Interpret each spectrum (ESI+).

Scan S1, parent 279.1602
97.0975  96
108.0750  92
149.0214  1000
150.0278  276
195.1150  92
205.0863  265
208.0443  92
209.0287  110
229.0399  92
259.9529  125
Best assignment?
Ion formula C16H23O4+; adduct and structure open. This scan alone may not settle the call. Some main peaks are unassigned, so the spectrum may be mixed. Retention 21 s.

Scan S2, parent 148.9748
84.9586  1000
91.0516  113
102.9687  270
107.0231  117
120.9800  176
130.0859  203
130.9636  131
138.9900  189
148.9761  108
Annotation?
Likely inorganic or metal-containing ion. Retention 22 s.

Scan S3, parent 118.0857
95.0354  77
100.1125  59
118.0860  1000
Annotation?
Best ion formula, uncertain: C5H12NO2+. This scan alone may not settle the call. Retention 88 s.

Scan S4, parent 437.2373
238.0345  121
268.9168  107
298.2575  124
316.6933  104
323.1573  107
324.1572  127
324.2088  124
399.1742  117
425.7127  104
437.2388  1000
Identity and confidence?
Best ion formula, uncertain: C18H38NaO10+. This ion alone may not settle the call. Retention 137 s.

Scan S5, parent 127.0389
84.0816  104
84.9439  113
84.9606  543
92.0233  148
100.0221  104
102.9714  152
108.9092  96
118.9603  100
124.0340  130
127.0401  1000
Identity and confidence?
Unknown. Retention 138 s.

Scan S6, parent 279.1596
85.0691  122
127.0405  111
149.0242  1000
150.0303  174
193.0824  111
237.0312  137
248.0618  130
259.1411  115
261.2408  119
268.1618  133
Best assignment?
Likely formula C16H22O4 ([M+H]+, ion C16H23O4+). Retention 155 s.

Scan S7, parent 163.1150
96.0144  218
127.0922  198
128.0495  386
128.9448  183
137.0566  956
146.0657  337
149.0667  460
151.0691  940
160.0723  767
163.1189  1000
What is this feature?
No confident match or formula. Retention 197 s.

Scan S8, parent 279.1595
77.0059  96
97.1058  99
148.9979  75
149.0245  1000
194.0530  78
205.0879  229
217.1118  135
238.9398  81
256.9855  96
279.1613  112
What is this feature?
Tentatively Dibutyl phthalate, CCCCOC(=O)c1ccccc1C(=O)OCCCC or a related isomer (C16H22O4, [M+H]+). Class: Benzene and substituted derivatives. Retention 207 s.
Possible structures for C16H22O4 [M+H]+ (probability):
  24% Dibutyl phthalate, CCCCOC(=O)c1ccccc1C(=O)OCCCC
  13% Butyl isobutyl phthalate, CCCCOC(=O)c1ccccc1C(=O)OCC(C)C
  63% something else
Assigned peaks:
  279.1613 precursor
  205.0879 C12H13O3+ (loss of C4H10O)
  149.0245 C8H5O3+

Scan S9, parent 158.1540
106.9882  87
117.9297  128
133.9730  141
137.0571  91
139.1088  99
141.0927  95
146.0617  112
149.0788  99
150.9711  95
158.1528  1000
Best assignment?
Best ion formula, uncertain: C9H20NO+. Retention 209 s.

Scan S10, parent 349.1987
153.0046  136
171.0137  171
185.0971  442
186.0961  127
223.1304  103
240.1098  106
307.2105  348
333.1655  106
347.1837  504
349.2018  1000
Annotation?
No confident match or formula. Retention 217 s.

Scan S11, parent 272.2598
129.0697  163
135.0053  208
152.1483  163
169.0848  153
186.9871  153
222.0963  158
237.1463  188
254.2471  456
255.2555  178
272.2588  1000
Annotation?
Best ion formula, uncertain: C16H34NO2+. Some main peaks are unassigned, so the spectrum may be mixed. Retention 218 s.

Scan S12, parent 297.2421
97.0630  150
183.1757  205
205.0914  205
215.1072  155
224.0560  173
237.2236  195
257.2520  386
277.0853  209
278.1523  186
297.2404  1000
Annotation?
Best ion formula, uncertain: C18H33O3+. Some main peaks are unassigned, so the spectrum may be mixed. Retention 223 s.

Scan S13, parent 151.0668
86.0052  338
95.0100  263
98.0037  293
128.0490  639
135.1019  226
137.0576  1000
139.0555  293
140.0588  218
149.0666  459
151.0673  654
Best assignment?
No confident match or formula. Retention 230 s.

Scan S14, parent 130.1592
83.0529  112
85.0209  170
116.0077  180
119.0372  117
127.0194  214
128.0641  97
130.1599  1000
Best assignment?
Best ion formula, uncertain: C8H20N+. Retention 233 s.

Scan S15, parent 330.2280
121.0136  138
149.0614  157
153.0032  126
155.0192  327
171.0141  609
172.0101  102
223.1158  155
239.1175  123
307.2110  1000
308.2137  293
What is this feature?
Best ion formula, uncertain: C17H32NO5+. Some main peaks are unassigned, so the spectrum may be mixed. Retention 235 s.

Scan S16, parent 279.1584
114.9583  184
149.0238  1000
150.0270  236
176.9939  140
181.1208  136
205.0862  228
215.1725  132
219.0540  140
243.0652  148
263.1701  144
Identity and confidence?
Ion formula C16H23O4+; adduct and structure open. Some main peaks are unassigned, so the spectrum may be mixed. Retention 247 s.

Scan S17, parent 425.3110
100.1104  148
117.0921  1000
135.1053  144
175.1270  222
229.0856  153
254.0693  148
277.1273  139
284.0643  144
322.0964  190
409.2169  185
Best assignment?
Likely PPG (7), CC(O)COC(C)COC(C)COC(C)COC(C)COC(C)COC(C)CO (C21H44O8, [M+H]+). Some main peaks are unassigned, so the spectrum may be mixed. Retention 257 s.

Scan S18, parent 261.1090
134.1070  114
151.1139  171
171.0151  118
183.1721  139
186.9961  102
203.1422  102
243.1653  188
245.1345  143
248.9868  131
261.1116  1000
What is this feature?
Best ion formula, uncertain: C13H18NaO4+. This ion alone may not settle the call. Retention 258 s.

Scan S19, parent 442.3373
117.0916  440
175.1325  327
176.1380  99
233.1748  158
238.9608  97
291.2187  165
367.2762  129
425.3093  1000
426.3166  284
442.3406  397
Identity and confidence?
Best ion formula, uncertain: C21H48NO8+. This ion alone may not settle the call. Retention 261 s.
Assigned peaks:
  442.3406 precursor
  425.3093 C21H45O8+ (loss of NH3)
  233.1748 C12H25O4+
  175.1325 C9H19O3+
  117.0916 C6H13O2+

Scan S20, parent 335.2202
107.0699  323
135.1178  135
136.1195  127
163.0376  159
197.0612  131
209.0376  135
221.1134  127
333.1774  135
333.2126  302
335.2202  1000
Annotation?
By mass alone: 135.1178 C10H15+, 107.0699 C4H11O3+. Retention 268 s.

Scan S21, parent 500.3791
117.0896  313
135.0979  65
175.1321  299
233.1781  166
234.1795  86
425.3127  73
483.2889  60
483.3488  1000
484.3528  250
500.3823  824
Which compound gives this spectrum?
Ion formula C24H54NO9+; adduct and structure open. This ion alone may not settle the call. Retention 292 s.

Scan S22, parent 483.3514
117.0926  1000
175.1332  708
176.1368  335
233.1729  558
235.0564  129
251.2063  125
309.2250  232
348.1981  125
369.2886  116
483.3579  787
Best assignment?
Ion formula C24H51O9+; adduct and structure open. This scan alone may not settle the call. Retention 293 s.

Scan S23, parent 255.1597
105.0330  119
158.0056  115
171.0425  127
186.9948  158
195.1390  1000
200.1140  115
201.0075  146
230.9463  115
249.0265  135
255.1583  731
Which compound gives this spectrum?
Best ion formula, uncertain: C14H23O4+. Retention 294 s.

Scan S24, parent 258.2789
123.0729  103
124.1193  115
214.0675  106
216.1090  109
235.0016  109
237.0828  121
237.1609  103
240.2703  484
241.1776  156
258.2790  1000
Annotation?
Best ion formula, uncertain: C16H36NO+. Retention 299 s.

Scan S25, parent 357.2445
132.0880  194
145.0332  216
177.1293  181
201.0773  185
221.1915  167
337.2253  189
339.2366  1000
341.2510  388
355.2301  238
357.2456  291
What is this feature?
Best ion formula, uncertain: C23H33O3+. Some main peaks are unassigned, so the spectrum may be mixed. Retention 300 s.

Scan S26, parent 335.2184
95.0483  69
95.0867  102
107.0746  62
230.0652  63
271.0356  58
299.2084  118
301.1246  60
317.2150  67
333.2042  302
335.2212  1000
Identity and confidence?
By mass alone: 95.0867 C7H11+. Retention 301 s.

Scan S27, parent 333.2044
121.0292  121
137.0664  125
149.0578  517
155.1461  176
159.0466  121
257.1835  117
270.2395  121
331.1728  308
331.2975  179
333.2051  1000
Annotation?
Unassigned. Retention 303 s.

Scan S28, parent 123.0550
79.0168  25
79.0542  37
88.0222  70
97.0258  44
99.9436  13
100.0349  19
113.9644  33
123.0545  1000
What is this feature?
Best ion formula, uncertain: C6H7N2O+. This spectrum alone may not be enough to confirm it. Retention 312 s.

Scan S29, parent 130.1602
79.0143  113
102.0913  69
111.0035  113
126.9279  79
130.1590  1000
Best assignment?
Best ion formula, uncertain: C8H20N+. This scan alone may not settle the call. Retention 316 s.

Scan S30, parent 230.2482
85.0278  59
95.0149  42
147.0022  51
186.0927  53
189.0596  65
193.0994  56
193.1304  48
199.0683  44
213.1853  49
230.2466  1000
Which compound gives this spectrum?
Best ion formula, uncertain: C14H32NO+. Retention 320 s.

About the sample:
Instrument: maXis
Run type: blank
Project: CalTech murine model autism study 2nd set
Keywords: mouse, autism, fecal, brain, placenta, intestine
